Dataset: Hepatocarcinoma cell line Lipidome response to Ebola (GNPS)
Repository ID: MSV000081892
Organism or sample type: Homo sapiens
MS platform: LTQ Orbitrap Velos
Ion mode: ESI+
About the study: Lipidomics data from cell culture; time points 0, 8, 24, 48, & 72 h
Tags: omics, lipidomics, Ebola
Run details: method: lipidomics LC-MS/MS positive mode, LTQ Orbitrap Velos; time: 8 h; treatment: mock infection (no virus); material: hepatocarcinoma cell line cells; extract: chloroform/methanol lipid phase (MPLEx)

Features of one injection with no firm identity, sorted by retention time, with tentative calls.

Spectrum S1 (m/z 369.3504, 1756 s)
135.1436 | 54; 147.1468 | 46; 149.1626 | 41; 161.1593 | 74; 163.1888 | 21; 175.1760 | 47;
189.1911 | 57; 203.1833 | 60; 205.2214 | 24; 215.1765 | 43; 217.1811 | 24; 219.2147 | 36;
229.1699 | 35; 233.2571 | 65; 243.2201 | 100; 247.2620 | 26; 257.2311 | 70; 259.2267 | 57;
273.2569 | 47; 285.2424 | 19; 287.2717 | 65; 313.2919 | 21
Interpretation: Ion formula probably C27H45+. Some main peaks are unassigned, so the spectrum may be mixed.

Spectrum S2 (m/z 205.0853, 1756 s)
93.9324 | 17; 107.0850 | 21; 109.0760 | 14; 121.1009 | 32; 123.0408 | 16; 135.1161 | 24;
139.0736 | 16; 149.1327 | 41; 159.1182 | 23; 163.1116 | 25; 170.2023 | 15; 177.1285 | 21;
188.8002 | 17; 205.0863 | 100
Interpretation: Ion formula probably C12H13O3+. A better scan would help confirm this.

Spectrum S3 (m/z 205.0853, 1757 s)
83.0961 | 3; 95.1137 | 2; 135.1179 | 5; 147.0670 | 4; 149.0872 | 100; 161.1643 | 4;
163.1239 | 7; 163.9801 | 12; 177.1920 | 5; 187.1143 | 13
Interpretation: Ion formula probably C12H13O3+. A better scan would help confirm this. Some main peaks are unassigned, so the spectrum may be mixed.

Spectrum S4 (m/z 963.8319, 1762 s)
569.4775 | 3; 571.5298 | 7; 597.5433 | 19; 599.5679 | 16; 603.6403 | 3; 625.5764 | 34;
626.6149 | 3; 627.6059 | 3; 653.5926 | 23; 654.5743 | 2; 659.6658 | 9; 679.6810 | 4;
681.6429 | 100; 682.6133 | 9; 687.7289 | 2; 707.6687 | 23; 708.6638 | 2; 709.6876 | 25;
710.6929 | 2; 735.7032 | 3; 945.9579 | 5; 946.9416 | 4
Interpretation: Ion formula probably C61H112NaO6+. A better scan would help confirm this.

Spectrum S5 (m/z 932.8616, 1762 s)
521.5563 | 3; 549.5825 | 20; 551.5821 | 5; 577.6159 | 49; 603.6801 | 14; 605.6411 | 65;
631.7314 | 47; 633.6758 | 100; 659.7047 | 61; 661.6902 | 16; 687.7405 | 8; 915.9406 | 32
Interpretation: The ion is C59H114NO6+. Likely class: Glycerolipids. A better scan would help confirm this. (p = 0.97)

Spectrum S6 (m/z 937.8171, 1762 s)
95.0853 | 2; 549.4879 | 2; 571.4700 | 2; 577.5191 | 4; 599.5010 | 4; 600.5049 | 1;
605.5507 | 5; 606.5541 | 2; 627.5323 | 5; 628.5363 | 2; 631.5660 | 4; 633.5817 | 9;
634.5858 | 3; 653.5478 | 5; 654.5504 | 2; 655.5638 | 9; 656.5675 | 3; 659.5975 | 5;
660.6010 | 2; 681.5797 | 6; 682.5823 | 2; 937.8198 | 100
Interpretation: Peaks explained: 681.5797 C43H78NaO4+, 659.5975 C43H79O4+, 653.5478 C41H74NaO4+, 633.5817 C41H77O4+, 631.5660 C41H75O4+, 605.5507 C39H73O4+. C59H110NaO6+; most likely C59H110O6 as [M+Na]+. No structure assigned. Likely class: Glycerolipids. (p = 0.90)

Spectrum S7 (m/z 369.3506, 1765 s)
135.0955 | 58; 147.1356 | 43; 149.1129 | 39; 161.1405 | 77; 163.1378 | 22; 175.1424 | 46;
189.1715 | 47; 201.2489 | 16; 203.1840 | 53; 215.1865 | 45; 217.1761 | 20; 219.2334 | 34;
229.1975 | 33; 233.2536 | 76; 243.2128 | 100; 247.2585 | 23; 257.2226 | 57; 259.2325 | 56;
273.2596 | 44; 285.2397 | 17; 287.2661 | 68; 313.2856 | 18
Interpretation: Ion formula probably C27H45+. A better scan would help confirm this. Some main peaks are unassigned, so the spectrum may be mixed.

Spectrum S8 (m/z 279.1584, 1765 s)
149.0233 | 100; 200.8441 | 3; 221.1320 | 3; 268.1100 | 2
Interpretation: C16H23O4+; most likely C16H22O4 as [M+H]+. No structure assigned. Likely class: Benzene and substituted derivatives. (p = 0.77).
Candidates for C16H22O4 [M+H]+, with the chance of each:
Dibutyl phthalate, CCCCOC(=O)c1ccccc1C(=O)OCCCC (0.27)
Diisobutyl phthalate, CC(C)COC(=O)c1ccccc1C(=O)OCC(C)C (0.07)
Octyl hydrogen phthalate, CCCCCCCCOC(=O)c1ccccc1C(=O)O (0.07)
none of these (0.59)

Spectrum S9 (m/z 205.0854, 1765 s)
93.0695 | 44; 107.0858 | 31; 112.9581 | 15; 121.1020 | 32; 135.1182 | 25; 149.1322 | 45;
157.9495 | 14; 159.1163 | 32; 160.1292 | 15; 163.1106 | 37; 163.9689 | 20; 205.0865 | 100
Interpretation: The ion is C12H13O3+. A better scan would help confirm this.

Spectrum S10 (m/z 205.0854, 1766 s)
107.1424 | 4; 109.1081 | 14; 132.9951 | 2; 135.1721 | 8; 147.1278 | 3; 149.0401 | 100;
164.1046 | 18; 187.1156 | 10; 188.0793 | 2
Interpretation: The ion is C12H13O3+. A better scan would help confirm this.

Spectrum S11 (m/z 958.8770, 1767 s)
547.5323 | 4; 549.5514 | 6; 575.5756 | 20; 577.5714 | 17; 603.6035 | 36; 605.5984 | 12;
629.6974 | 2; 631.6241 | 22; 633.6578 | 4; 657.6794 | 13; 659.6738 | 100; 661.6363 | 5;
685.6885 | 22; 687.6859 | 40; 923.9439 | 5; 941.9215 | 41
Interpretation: The ion is C61H116NO6+. A better scan would help confirm this.

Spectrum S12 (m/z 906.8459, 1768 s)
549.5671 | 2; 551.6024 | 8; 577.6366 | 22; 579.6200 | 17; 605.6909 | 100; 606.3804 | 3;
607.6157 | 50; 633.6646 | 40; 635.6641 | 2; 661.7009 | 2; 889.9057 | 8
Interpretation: Ion formula probably C57H112NO6+. A better scan would help confirm this.

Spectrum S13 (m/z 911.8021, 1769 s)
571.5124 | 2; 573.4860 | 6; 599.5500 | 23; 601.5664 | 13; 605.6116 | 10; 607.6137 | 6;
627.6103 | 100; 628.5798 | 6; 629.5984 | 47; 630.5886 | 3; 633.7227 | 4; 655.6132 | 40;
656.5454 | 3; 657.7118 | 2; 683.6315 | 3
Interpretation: The ion is C57H108NaO6+. A better scan would help confirm this.

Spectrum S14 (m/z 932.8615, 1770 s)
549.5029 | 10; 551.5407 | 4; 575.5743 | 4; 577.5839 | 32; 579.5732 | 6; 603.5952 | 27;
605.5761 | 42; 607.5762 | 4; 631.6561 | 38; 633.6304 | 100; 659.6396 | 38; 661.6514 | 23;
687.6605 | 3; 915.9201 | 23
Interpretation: Ion formula probably C59H114NO6+. A better scan would help confirm this.

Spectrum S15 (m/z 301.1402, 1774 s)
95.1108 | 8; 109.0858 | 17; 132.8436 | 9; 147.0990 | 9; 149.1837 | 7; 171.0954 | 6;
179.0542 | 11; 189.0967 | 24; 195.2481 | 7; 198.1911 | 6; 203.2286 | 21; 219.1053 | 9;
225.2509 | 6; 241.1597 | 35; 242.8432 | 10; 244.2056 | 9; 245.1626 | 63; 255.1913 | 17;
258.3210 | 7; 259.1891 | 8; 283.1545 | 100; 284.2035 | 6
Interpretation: Ion formula probably C16H22NaO4+. A better scan would help confirm this.

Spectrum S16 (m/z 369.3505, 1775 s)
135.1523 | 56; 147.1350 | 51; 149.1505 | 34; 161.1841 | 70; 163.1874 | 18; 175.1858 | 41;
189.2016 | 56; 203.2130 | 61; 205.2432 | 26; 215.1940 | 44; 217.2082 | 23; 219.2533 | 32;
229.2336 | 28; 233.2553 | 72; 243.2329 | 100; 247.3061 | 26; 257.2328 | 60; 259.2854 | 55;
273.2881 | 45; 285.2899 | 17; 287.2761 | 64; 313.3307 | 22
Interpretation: The ion is C27H45+. A better scan would help confirm this. Some main peaks are unassigned, so the spectrum may be mixed.

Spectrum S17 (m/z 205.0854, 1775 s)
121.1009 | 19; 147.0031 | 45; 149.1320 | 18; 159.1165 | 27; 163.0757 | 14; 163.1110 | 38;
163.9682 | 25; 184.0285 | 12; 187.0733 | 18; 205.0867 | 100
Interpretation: Mass differences fit C2H2O to 163.0757. Ion formula probably C12H13O3+. A better scan would help confirm this.

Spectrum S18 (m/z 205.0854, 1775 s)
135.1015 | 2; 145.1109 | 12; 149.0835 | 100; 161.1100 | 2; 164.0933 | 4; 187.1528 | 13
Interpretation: Ion formula probably C12H13O3+. A better scan would help confirm this. Some main peaks are unassigned, so the spectrum may be mixed.

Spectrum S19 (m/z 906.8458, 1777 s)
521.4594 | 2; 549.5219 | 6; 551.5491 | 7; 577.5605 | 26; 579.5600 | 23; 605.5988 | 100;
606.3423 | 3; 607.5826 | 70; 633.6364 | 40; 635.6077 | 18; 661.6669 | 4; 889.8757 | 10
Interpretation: Ion formula probably C57H112NO6+. A better scan would help confirm this.

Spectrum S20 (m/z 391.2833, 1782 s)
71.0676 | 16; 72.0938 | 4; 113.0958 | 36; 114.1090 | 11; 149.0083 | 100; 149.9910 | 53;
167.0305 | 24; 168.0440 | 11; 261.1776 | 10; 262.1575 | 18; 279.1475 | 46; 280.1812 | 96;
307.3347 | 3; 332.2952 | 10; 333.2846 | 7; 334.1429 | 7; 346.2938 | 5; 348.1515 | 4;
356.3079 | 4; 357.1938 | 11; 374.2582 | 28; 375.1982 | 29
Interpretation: The ion is C24H39O4+. A better scan would help confirm this. Some main peaks are unassigned, so the spectrum may be mixed.

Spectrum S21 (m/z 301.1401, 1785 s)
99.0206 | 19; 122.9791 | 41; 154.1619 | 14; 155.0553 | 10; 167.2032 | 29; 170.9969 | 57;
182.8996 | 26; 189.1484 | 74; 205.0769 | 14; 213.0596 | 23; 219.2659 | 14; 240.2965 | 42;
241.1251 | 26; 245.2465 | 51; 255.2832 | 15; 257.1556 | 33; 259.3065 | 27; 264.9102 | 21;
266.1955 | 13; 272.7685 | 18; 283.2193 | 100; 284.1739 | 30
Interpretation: Ion formula probably C16H22NaO4+. A better scan would help confirm this.

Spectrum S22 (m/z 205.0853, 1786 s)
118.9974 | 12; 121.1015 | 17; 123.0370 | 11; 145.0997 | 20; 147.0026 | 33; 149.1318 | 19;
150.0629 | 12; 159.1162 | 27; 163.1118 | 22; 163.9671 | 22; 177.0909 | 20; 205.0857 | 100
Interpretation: Mass differences fit CO to 177.0909. Ion formula probably C12H13O3+. A better scan would help confirm this.
